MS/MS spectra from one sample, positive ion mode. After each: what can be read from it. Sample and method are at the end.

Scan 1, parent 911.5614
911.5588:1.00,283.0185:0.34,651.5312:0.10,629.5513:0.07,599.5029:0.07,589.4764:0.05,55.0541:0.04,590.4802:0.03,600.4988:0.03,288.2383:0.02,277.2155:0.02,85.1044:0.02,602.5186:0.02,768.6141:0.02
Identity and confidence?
Probably PI 38:3, C47H85O13P, as [M+Na]+.
Peaks:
- 911.5588 = C47H85NaO13P+ (precursor)
- 629.5513 = C41H73O4+
- 599.5029 = C39H67O4+
- 283.0185 = C6H13NaO9P+
- 277.2155 = C18H29O2+
- 55.0541 = C4H7+

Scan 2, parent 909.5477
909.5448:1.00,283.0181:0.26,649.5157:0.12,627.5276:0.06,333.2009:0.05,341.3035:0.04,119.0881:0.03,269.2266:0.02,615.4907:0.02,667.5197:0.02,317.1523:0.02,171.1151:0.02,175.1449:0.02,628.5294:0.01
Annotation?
Tentatively the lipid PI 38:4 (C47H83O13P, [M+Na]+).
Peaks:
- 909.5448 = C47H83NaO13P+ (precursor)
- 341.3035 = C21H41O3+
- 317.1523 = C22H21O2+
- 283.0181 = C6H13NaO9P+
- 269.2266 = C20H29+

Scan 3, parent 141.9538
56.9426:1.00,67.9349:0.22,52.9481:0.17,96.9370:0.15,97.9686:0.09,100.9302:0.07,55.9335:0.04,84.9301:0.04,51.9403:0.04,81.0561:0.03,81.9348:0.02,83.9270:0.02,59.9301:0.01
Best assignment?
Reads as inorganic or metal-containing ion.

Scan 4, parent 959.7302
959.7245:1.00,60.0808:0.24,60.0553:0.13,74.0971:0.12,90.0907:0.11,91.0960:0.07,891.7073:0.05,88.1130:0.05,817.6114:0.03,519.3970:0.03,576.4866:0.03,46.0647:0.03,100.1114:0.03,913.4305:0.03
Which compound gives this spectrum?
Fragments with one fitting formula: 100.1114 C6H14N+, 60.0808 C3H10N+, 46.0647 C2H8N+. Formula: undetermined. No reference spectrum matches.

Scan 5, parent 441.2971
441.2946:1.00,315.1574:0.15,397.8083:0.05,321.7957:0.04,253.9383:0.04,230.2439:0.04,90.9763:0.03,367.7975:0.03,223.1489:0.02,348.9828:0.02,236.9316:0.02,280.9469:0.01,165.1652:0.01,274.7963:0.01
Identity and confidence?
Ion formula probably C26H42NaO4+.

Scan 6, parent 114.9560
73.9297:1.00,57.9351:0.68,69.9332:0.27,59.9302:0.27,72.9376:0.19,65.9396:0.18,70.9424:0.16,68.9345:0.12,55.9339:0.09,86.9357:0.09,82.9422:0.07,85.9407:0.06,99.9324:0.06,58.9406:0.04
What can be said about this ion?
Reads as inorganic or metal-containing ion.

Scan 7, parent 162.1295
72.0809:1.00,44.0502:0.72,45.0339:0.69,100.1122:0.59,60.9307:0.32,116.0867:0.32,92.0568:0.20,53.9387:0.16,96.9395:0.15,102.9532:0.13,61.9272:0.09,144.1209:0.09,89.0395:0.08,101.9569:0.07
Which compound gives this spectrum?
Precursor loses C2H6O to 116.0867. Fragments with one fitting formula: 100.1122 C6H14N+, 72.0809 C4H10N+. Formula: undetermined. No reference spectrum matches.

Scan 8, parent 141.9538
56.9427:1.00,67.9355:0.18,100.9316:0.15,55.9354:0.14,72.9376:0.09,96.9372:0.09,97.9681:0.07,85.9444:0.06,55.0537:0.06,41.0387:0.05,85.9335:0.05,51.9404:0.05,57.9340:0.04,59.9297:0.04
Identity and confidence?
Reads as inorganic or metal-containing ion.

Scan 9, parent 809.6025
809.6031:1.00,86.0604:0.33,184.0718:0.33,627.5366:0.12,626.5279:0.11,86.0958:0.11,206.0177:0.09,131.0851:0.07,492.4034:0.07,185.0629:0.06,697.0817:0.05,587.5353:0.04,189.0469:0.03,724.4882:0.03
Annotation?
Fragments with one fitting formula: 131.0851 C10H11+, 86.0604 C4H8NO+. Formula: undetermined. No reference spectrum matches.

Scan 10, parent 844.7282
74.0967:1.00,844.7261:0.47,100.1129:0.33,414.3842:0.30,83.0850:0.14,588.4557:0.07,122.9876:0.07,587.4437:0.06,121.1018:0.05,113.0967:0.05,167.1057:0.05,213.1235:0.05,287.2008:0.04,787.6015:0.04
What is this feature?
Fragments with one fitting formula: 83.0850 C6H11+, 74.0967 C4H12N+. Formula: undetermined. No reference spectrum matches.

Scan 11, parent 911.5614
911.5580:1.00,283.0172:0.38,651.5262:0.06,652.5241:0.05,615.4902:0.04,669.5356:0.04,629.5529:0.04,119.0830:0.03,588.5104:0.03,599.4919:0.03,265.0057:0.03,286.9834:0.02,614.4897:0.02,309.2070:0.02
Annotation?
Ion formula probably C47H85NaO13P+.

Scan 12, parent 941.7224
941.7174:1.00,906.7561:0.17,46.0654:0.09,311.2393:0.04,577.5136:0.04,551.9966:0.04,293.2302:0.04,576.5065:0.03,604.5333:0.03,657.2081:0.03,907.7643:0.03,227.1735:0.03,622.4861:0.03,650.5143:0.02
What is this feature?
Fragments with one fitting formula: 46.0654 C2H8N+. Formula: undetermined. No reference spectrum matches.

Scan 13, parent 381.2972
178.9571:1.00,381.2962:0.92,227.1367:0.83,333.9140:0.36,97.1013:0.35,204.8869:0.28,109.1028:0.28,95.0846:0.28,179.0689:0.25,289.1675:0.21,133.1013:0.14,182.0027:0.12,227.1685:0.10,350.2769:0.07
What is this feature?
Fragments with one fitting formula: 133.1013 C10H13+, 97.1013 C7H13+. Formula: undetermined. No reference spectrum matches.

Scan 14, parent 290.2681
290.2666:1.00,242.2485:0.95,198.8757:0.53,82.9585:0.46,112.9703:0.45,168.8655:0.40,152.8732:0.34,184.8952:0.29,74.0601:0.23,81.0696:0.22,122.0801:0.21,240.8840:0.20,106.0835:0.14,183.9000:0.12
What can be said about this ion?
Fragments with one fitting formula: 81.0696 C6H9+, 74.0601 C3H8NO+. Formula: undetermined. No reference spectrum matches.

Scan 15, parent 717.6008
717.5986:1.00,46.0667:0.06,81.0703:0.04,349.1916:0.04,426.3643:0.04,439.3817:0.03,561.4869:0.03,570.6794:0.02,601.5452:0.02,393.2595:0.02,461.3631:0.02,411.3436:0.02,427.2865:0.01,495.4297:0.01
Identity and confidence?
Ion formula probably C43H82NaO6+.

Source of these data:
Organism or sample type: Homo sapiens
Acquired on: 6545 Q-TOF LC/MS
Study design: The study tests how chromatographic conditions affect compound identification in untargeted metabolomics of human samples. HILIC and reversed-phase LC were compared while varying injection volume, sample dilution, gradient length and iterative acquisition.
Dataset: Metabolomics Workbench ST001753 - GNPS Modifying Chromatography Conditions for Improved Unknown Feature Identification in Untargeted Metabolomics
Keywords: GNPS
Accession: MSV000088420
